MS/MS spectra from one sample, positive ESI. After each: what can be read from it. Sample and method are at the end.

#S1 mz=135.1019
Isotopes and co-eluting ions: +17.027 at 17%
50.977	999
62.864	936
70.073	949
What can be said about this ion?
Composition C6H15O3+; not identified further. A better scan would help confirm this. Some main peaks are unassigned, so the spectrum may be mixed. Eluted at 267 s. Energy setting: 30.

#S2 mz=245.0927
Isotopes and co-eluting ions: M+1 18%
170.060	999	C11H8NO+
Identity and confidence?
Ion formula probably C13H13N2O3+. Confidence 0.73. Eluted at 268 s. Energy setting: 30.

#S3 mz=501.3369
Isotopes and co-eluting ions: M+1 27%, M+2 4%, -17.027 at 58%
81.070	23
121.102	22
126.022	358	C2H8NO3S+
135.117	39
149.133	35
163.148	23
177.127	28
196.788	29
208.065	24
290.143	25
302.141	23
323.274	145	C24H35+
341.285	205	C24H37O+
466.300	999	C26H44NO4S+
What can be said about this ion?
[M+NH4]+ of C26H45NO5S; best candidate, uncertain: Taurolithocholic acid, CC(CCC(=O)NCCS(=O)(=O)O)C1CCC2C3CCC4CC(O)CCC4(C)C3CCC12C. Confidence 0.59. Eluted at 269 s. Energy setting: 30.
Possible structures for C26H45NO5S [M+NH4]+ (probability): Taurolithocholic acid, CC(CCC(=O)NCCS(=O)(=O)O)C1CCC2C3CCC4CC(O)CCC4(C)C3CCC12C: 0.59; none of these: 0.41

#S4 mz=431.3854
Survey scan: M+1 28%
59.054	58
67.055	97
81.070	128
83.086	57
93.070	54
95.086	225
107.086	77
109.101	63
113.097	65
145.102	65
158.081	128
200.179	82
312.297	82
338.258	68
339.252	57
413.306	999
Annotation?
Fragments with one fitting formula: 158.081 C7H12NO3+, 109.101 C8H13+, 107.086 C8H11+, 95.086 C7H11+, 93.070 C7H9+, 83.086 C6H11+, 81.070 C6H9+, 67.055 C5H7+. No formula scored well. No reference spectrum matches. Eluted at 270 s. Energy setting: 30.

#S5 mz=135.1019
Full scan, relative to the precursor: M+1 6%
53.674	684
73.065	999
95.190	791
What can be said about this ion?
Composition C6H15O3+; not identified further. A better scan would help confirm this. Eluted at 271 s. Energy setting: 30.

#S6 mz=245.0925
170.060	999	C11H8NO+
181.097	35
Best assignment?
Ion C13H13N2O3+, likely [M+H]+ of C13H12N2O3; structure open. Confidence 0.99. Eluted at 272 s. Energy setting: 30.
Possible structures for C13H12N2O3 [M+H]+ (probability): Indolyl-3-acryloylglycine, O=C(O)CNC(=O)C=Cc1c[nH]c2ccccc12: 0.16; 2-[3-(1H-indol-2-yl)prop-2-enoylamino]acetic acid, O=C(O)CNC(=O)C=Cc1cc2ccccc2[nH]1: 0.15; 2-[(4-pyrrol-1-ylbenzoyl)amino]acetic acid, O=C(O)CNC(=O)c1ccc(-n2cccc2)cc1: 0.03; none of these: 0.66

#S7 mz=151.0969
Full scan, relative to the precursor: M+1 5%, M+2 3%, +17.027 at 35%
89.060	999	C4H9O2+
110.035	44
Identity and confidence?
Ion C6H15O4+, likely [M+H]+ of C6H14O4; structure open. Confidence 0.77. Eluted at 274 s. Energy setting: 30.
Possible structures for C6H14O4 [M+H]+ (probability): Triethylene glycol, OCCOCCOCCO: 0.39; none of these: 0.61

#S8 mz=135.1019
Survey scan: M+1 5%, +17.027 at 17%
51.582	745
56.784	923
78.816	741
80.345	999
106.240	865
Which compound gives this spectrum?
Ion formula probably C6H15O3+. A better scan would help confirm this. Some main peaks are unassigned, so the spectrum may be mixed. Eluted at 275 s. Energy setting: 30.

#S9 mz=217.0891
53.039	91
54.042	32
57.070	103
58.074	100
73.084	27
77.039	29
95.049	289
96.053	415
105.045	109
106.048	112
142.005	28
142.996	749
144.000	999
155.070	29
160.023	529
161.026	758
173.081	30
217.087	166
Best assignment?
Likely magnesium adduct ion: MgC4H16N3O4Na+. Confidence 0.55. Eluted at 277 s. Energy setting: 30.

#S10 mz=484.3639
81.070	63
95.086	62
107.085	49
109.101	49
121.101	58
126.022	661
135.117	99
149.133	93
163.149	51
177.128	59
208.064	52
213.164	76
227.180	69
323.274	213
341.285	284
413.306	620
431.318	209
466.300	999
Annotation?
Ion formula probably C27H50NO6+. Some main peaks are unassigned, so the spectrum may be mixed. The spectrum may be mixed. Eluted at 278 s. Energy setting: 30.

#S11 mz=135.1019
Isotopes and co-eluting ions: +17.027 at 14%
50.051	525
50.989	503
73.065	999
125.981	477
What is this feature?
Ion C6H15O3+, likely [M+H]+ of C6H14O3; structure open. Some main peaks are unassigned, so the spectrum may be mixed. Eluted at 279 s. Energy setting: 30.

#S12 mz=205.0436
163.033	999	C8H7N2S+
164.017	107	C8H6NOS+
205.044	673	precursor
Best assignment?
Ion C10H9N2OS+, likely [M+H]+ of C10H8N2OS; structure open. Confidence 0.79. Eluted at 279 s. Energy setting: 30.

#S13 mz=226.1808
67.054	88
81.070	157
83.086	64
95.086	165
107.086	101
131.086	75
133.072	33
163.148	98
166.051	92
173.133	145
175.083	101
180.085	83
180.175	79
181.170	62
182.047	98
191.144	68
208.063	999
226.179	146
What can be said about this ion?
Ion formula probably C13H24NO2+. The spectrum may be mixed. Eluted at 282 s. Energy setting: 30.

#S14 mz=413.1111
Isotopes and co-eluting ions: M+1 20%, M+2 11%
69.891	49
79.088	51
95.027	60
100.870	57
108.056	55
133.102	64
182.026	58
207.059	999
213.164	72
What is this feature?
The ion at 207.059 would be the monomer if this is a proton-bound dimer. Fragments with one fitting formula: 108.056 C5H6N3+. Tentative formulas, best first: C20H21N4O2S2+ (60% of fragment height). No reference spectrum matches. Eluted at 283 s. Energy setting: 30.

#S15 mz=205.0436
163.033	999	C8H7N2S+
164.017	104	C8H6NOS+
205.044	673	precursor
Best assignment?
Ion C10H9N2OS+, likely [M+H]+ of C10H8N2OS; structure open. A better scan would help confirm this. Confidence 0.73. Eluted at 283 s. Energy setting: 30.

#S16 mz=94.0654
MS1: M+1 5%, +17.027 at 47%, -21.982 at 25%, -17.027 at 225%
67.054	11	C5H7+
79.042	5	C5H5N+•
94.065	999	precursor
Which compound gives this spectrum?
Ion C6H8N+, likely [M+H]+ of C6H7N; structure open. Confidence 0.87. Eluted at 285 s. Energy setting: 30.
Possible structures for C6H7N [M+H]+ (probability): 2-Methylpyridine, Cc1ccccn1: 0.34; 4-Methylpyridine, Cc1ccncc1: 0.26; 3-Methylpyridine, Cc1cccnc1: 0.22; 3-ethylidenepyrrole, CC=C1C=CN=C1: 0.05; none of these: 0.13

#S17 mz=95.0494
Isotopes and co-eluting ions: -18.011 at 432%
59.012	94
67.055	207	C5H7+
81.014	109
95.050	999	precursor
Identity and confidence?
Ion formula probably C6H7O+. Confidence 0.84. Eluted at 286 s. Energy setting: 30.

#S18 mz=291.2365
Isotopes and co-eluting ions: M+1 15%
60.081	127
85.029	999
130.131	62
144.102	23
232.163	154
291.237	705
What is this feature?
Precursor loses C3H9N to 232.163. Fragments with one fitting formula: 85.029 C4H5O2+, 60.081 C3H10N+. Often a marker: 85.029 (the acylcarnitine marker); isomers are possible. No formula scored well. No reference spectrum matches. Eluted at 286 s. Energy setting: 30.

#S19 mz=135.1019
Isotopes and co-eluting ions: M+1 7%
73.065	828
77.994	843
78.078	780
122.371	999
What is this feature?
Ion C6H15O3+, likely [M+H]+ of C6H14O3; structure open. Some main peaks are unassigned, so the spectrum may be mixed. Eluted at 286 s. Energy setting: 30.

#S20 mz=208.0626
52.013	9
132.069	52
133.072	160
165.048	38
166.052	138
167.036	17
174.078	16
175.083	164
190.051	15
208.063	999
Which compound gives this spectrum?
Composition C10H11N2OS+; not identified further. The selected precursor is its M+1 isotope peak. Eluted at 289 s. Energy setting: 30.

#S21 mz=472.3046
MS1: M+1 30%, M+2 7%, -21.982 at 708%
98.022	15	C2H5NNaO2+
118.070	9
118.081	5
196.909	8
397.273	13	C24H38NaO3+
454.294	51	C26H41NNaO4+
472.305	999	precursor
Annotation?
[M+Na]+ of C26H43NO5; best candidate, uncertain: glycodeoxycholic acid, CC(CCC(=O)NCC(=O)O)C1CCC2C3CCC4CC(O)CCC4(C)C3CC(O)C12C. Class: Steroids and steroid derivatives. Confidence 0.55. Eluted at 290 s. Energy setting: 30.
Possible structures for C26H43NO5 [M+Na]+ (probability): glycodeoxycholic acid, CC(CCC(=O)NCC(=O)O)C1CCC2C3CCC4CC(O)CCC4(C)C3CC(O)C12C: 0.55; Glycoursodeoxycholic acid, CC(CCC(=O)NCC(=O)O)C1CCC2C3C(O)CC4CC(O)CCC4(C)C3CCC12C: 0.07; Glycohyodeoxycholic acid, CC(CCC(=O)NCC(=O)O)C1CCC2C3CC(O)C4CC(O)CCC4(C)C3CCC12C: 0.04; none of these: 0.34

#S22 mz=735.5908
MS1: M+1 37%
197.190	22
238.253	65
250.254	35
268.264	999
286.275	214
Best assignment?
Tentative formulas, best first: C43H79N2O7+ (95% of fragment height). Assuming C43H79N2O7+: assigned ions: 286.275 C17H36NO2+, 268.264 C17H34NO+, 238.253 C16H32N+. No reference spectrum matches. Eluted at 291 s. Energy setting: 30.

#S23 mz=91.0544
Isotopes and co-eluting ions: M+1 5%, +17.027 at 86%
65.039	133	C5H5+
79.017	20
91.054	999	precursor
What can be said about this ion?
Composition C7H7+; not identified further. A better scan would help confirm this. Confidence 0.93. Eluted at 291 s. Energy setting: 30.

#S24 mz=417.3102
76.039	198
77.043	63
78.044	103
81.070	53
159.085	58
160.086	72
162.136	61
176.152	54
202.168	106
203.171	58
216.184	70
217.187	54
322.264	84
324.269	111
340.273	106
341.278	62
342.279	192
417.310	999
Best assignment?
Precursor loses C2H5NO2 to 342.279. Fragments with one fitting formula: 81.070 C6H9+, 76.039 C2H6NO2+. No formula scored well. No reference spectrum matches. Eluted at 291 s. Energy setting: 30.

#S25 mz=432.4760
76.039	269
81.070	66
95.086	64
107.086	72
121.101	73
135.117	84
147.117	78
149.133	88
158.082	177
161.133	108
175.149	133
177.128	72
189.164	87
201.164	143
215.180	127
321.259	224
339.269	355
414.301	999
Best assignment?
Fragments with one fitting formula: 161.133 C12H17+, 158.082 C7H12NO3+, 149.133 C11H17+, 147.117 C11H15+, 135.117 C10H15+, 121.101 C9H13+, 107.086 C8H11+, 95.086 C7H11+, 81.070 C6H9+, 76.039 C2H6NO2+. No formula scored well. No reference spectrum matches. The spectrum may be mixed. Eluted at 292 s. Energy setting: 30.

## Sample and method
Species: Homo sapiens
Instrument: Thermo Q Exactive Plus Orbitrap
Material: jejunum lumen supernatant
Time: time point 17
Method: HILIC, positive mode
Sample: factor: Time point 17
Data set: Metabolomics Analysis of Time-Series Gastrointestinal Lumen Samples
